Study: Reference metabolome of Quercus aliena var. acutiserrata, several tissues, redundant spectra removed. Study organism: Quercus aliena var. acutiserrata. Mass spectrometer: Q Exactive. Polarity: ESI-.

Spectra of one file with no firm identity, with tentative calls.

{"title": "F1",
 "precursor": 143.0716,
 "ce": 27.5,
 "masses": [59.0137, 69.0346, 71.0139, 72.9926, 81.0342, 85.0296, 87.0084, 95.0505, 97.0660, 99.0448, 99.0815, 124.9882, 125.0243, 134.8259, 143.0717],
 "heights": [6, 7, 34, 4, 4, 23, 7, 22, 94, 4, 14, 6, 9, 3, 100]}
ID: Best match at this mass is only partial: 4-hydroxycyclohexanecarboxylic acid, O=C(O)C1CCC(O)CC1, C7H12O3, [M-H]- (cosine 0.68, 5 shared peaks). Ranked ion formulas (unconfirmed): C7H11O3- (81% of fragment height). Under C7H11O3-: fragments: 99.0815 C6H11O-, 99.0448 C5H7O2-, 97.0660 C6H9O-, 95.0505 C6H7O-, 87.0084 C3H3O3-, 85.0296 C4H5O2-, 81.0342 C5H5O-, 72.9926 C2HO3-, 71.0139 C3H3O2-, 69.0346 C4H5O-, 59.0137 C2H3O2-. Mass differences fit CO2 to 99.0815, CH2O2 to 97.0660.

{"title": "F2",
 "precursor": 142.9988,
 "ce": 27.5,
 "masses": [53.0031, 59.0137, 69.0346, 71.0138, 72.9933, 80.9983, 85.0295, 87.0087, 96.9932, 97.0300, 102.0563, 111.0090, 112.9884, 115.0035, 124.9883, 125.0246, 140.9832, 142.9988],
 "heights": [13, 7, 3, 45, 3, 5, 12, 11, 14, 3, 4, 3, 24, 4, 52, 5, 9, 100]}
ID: Ion formula probably C5H3O5-. This spectrum alone may not be enough to confirm it.
Assigned peaks: 142.9988 = C5H3O5- precursor; 115.0035 = C4H3O4- (CO lost); 112.9884 = C4HO4- (CH2O lost); 96.9932 = C4HO3- (CH2O2 lost); 87.0087 = C3H3O3- (C2O2 lost); 80.9983 = C4HO2- (CH2O3 lost); 72.9933 = C2HO3- (C3H2O2 lost); 71.0138 = C3H3O2- (C2O3 lost); 59.0137 = C2H3O2- (C3O3 lost); 53.0031 = C3HO- (C2H2O4 lost)

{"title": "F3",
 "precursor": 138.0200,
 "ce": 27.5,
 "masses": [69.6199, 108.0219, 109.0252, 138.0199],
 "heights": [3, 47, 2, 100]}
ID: C6H4NO3-; most likely C6H5NO3 as [M-H]-. No structure assigned.

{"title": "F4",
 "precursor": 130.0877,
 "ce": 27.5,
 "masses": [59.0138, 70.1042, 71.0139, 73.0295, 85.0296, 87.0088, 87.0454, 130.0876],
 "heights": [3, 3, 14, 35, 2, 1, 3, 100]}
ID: C6H12NO2-; most likely C6H13NO2 as [M-H]-. No structure assigned. Class: Carboxylic acids and derivatives.
Assigned peaks: 130.0876 = C6H12NO2- precursor; 87.0454 = C4H7O2- (C2H5N lost); 85.0296 = C4H5O2- (C2H7N lost); 73.0295 = C3H5O2- (C3H7N lost); 71.0139 = C3H3O2- (C3H9N lost); 59.0138 = C2H3O2- (C4H9N lost)

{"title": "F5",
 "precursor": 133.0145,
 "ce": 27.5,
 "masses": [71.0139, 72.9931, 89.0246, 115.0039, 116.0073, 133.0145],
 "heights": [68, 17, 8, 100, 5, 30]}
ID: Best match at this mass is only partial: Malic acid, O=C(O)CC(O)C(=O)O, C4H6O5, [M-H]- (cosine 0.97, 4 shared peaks). Ranked ion formulas (unconfirmed): C4H5O5- (80% of fragment height). The first would be C4H6O5 as [M-H]-. Under C4H5O5-: assigned ions: 115.0039 C4H3O4-, 89.0246 C3H5O3-, 72.9931 C2HO3-, 71.0139 C3H3O2-. Mass differences fit H2O to 115.0039, C2H4O2 to 72.9931.

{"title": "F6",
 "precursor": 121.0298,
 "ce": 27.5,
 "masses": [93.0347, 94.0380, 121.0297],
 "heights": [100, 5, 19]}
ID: Ion formula probably C7H5O2-.
Possible structures for C7H6O2 [M-H]- (probability): 3-Hydroxybenzaldehyde, O=Cc1cccc(O)c1, p=0.36; not listed, p=0.64
Assigned peaks: 121.0297 = C7H5O2- precursor; 93.0347 = C6H5O- (CO lost)

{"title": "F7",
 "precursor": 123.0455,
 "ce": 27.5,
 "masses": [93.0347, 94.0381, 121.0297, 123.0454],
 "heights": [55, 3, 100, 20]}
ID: C7H7O2-; most likely C7H8O2 as [M-H]-. No structure assigned.

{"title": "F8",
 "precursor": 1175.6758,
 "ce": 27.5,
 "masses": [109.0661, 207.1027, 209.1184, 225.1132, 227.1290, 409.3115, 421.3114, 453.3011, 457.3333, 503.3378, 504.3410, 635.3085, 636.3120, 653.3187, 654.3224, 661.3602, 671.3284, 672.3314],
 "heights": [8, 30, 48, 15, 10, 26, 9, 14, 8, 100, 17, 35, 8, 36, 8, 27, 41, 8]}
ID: Low-mass fragments fit 109.0661 C7H9O-.

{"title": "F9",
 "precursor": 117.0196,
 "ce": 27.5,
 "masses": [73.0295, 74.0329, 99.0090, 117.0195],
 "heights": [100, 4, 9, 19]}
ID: [M-H]- of C4H6O4, probably Succinic acid, O=C(O)CCC(=O)O.
Possible structures for C4H6O4 [M-H]- (probability): Succinic acid, O=C(O)CCC(=O)O, p=0.73; not listed, p=0.27
Assigned peaks: 117.0195 = C4H5O4- precursor; 99.0090 = C4H3O3- (H2O lost); 73.0295 = C3H5O2- (CO2 lost)

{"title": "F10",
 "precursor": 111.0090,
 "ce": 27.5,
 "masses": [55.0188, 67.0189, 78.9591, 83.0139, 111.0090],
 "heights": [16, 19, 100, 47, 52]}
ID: C5H3O3-; most likely C5H4O3 as [M-H]-. No structure assigned.

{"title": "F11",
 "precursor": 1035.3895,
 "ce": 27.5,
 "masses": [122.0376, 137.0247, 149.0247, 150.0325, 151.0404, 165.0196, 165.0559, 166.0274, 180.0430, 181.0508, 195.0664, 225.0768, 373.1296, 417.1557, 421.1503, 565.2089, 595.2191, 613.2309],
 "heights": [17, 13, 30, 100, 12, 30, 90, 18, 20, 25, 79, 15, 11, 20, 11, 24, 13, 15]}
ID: C53H63O21-; most likely C52H62O19 as [M+HCOO]-. No structure assigned.
Assigned peaks: 613.2309 = C32H37O12-; 595.2191 = C32H35O11-; 421.1503 = C21H25O9-; 417.1557 = C22H25O8-; 373.1296 = C20H21O7-; 225.0768 = C11H13O5-; 195.0664 = C10H11O4-; 181.0508 = C9H9O4-; 180.0430 = C9H8O4-•; 166.0274 = C8H6O4-•; 165.0559 = C9H9O3-; 165.0196 = C8H5O4-; 151.0404 = C8H7O3-; 150.0325 = C8H6O3-•; 149.0247 = C8H5O3-; 137.0247 = C7H5O3-; 122.0376 = C7H6O2-•

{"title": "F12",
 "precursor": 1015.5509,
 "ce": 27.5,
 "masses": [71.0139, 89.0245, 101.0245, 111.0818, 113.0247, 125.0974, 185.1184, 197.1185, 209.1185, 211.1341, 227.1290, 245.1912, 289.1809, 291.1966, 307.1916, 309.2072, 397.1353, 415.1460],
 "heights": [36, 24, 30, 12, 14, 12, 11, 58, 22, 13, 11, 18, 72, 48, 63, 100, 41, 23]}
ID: Low-mass fragments fit 125.0974 C8H13O-, 113.0247 C5H5O3-, 111.0818 C7H11O-, 101.0245 C4H5O3-, 89.0245 C3H5O3-, 71.0139 C3H3O2-. Often a marker: 89.0245 (lactate); isomers are possible.

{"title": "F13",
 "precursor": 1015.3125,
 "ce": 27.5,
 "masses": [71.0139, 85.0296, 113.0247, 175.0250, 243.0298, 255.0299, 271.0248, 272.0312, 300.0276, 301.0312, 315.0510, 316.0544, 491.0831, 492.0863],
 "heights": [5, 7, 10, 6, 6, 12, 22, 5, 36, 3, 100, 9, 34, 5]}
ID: Low-mass fragments fit 113.0247 C5H5O3-, 85.0296 C4H5O2-.

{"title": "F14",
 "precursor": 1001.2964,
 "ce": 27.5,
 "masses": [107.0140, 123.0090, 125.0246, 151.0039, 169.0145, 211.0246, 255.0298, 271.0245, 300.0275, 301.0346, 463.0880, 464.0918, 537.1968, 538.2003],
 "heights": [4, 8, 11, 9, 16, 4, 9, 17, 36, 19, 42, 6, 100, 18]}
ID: C47H53O24-; most likely C47H54O24 as [M-H]-. No structure assigned.
Assigned peaks: 463.0880 = C21H19O12-; 301.0346 = C15H9O7-; 300.0275 = C15H8O7-•; 211.0246 = C9H7O6-; 169.0145 = C7H5O5-; 125.0246 = C6H5O3-
